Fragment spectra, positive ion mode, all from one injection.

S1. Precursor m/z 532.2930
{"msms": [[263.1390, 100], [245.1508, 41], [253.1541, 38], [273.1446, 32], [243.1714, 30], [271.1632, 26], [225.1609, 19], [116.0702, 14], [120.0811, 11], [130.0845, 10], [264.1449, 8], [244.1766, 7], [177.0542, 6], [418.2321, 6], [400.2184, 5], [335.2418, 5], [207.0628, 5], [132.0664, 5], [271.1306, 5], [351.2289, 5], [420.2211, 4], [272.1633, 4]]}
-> Ion formula probably C26H46NO8S+. A better scan would help confirm this. Some main peaks are unassigned, so the spectrum may be mixed. RT 3.9 min.

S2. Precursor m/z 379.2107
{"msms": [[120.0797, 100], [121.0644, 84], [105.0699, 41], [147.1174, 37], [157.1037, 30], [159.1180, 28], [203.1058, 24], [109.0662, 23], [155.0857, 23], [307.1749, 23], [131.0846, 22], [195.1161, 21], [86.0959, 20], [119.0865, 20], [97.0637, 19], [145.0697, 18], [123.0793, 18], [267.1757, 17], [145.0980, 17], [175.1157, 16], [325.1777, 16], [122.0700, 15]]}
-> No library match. No formula scored well. By mass alone: 155.0857 C12H11+, 147.1174 C11H15+, 131.0846 C10H11+, 105.0699 C8H9+, 86.0959 C5H12N+. Commonly read as 86.0959 (leucine or isoleucine immonium), though other structures fit. RT 3.9 min.

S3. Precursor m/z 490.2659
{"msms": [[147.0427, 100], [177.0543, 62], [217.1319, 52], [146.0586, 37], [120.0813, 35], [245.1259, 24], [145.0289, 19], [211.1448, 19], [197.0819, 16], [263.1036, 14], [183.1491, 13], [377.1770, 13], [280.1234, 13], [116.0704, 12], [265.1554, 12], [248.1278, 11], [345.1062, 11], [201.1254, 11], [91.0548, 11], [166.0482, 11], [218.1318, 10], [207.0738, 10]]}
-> C24H36N5O6+; most likely C24H35N5O6 as [M+H]+. No structure assigned. A better scan would help confirm this. Confidence 0.88. RT 3.9 min.
Assigned peaks: m/z 91.0548 C7H7+; m/z 116.0704 C5H10NO2+; m/z 120.0813 C8H10N+; m/z 145.0289 C9H5O2+; m/z 146.0586 C7H6N4+•; m/z 147.0427 C7H5N3O+•; m/z 166.0482 C6H6N4O2+•; m/z 177.0543 C10H9O3+; m/z 183.1491 C10H19N2O+; m/z 197.0819 C11H9N4+; m/z 201.1254 C12H15N3+•; m/z 211.1448 C11H19N2O2+; m/z 217.1319 C11H15N5+•; m/z 248.1278 C14H18NO3+; m/z 263.1036 C13H15N2O4+; m/z 265.1554 C14H21N2O3+; m/z 280.1234 C8H18N5O6+

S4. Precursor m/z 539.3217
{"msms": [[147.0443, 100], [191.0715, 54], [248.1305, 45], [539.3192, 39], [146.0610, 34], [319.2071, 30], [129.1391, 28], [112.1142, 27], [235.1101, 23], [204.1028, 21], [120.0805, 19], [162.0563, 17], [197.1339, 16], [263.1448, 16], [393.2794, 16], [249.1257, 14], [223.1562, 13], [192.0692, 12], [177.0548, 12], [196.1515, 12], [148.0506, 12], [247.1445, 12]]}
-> C30H43N4O5+; most likely C30H42N4O5 as [M+H]+. No structure assigned. A better scan would help confirm this. Confidence 0.92. RT 3.9 min.
Ranked candidates for C30H42N4O5 [M+H]+: COc1ccc(C=CC(=O)N2CCCCNCCCNC(c3ccc(O)cc3)CC(=O)NCCC2)cc1OC (in silico) 0.12; none of these 0.88
Assigned peaks: m/z 120.0805 C8H10N+; m/z 129.1391 C7H17N2+; m/z 147.0443 C9H7O2+; m/z 177.0548 C10H9O3+; m/z 223.1562 C13H21NO2+•; m/z 235.1101 C15H13N3+•; m/z 247.1445 C14H19N2O2+; m/z 248.1305 C17H16N2+•; m/z 249.1257 C16H15N3+•; m/z 393.2794 C27H37O2+ loss of C3H6N4O3; m/z 539.3192 C30H43N4O5+ (precursor)

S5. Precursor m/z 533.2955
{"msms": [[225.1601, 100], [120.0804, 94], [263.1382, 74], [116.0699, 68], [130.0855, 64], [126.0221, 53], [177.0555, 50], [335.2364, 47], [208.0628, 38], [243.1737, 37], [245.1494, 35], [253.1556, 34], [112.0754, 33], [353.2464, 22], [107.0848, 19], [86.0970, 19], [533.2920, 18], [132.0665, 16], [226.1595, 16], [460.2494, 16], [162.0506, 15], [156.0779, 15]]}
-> Ion formula probably C27H41N4O7+. Confidence 0.73. RT 3.9 min.
Assigned peaks: m/z 86.0970 C5H12N+; m/z 107.0848 C8H11+; m/z 112.0754 C6H10NO+; m/z 116.0699 C5H10NO2+; m/z 120.0804 C8H10N+; m/z 130.0855 C6H12NO2+; m/z 162.0506 C4H8N3O4+; m/z 208.0628 C13H8N2O+•; m/z 225.1601 C12H21N2O2+; m/z 226.1595 C16H20N+; m/z 243.1737 C17H23O+; m/z 245.1494 C11H21N2O4+; m/z 253.1556 C13H21N2O3+; m/z 263.1382 C14H19N2O3+; m/z 335.2364 C24H31O+ loss of C3H10N4O6; m/z 353.2464 C24H33O2+ loss of C3H8N4O5; m/z 533.2920 C27H41N4O7+ (precursor)

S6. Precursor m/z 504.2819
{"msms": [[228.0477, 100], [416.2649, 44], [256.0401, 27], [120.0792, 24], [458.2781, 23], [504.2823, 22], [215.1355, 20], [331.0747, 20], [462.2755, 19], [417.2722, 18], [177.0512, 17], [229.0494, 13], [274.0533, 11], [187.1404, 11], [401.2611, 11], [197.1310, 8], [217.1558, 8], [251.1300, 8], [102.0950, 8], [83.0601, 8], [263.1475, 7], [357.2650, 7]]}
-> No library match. No formula scored well. Neutral losses: CH2O2 to 458.2781. By mass alone: 83.0601 C4H7N2+. RT 3.9 min.

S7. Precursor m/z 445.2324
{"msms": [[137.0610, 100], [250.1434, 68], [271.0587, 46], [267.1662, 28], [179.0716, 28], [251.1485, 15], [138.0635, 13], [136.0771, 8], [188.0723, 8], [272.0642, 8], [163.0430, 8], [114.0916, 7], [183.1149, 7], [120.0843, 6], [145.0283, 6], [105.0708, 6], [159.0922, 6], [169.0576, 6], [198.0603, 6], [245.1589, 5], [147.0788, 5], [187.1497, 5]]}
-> C24H33N2O6+; most likely C24H32N2O6 as [M+H]+. No structure assigned. RT 3.9 min.

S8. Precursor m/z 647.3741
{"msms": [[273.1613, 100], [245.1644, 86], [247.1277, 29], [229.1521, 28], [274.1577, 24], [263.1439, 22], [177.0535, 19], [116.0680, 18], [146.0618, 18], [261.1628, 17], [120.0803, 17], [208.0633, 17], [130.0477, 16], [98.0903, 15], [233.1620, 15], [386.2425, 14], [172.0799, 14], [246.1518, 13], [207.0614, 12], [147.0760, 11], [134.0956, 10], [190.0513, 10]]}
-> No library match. No formula scored well. By mass alone: 147.0760 C5H11N2O3+, 134.0956 C9H12N+, 120.0803 C8H10N+. Commonly read as 120.0803 (phenylalanine immonium), though other structures fit. RT 4.0 min.

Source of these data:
Source: Mus musculus
MS platform: maXis
Preparation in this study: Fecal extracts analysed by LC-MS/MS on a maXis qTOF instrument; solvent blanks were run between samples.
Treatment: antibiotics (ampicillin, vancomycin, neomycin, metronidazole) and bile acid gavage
Material: feces
Time: 24 hours
Method: maXis qTOF, LC-MS/MS
Project: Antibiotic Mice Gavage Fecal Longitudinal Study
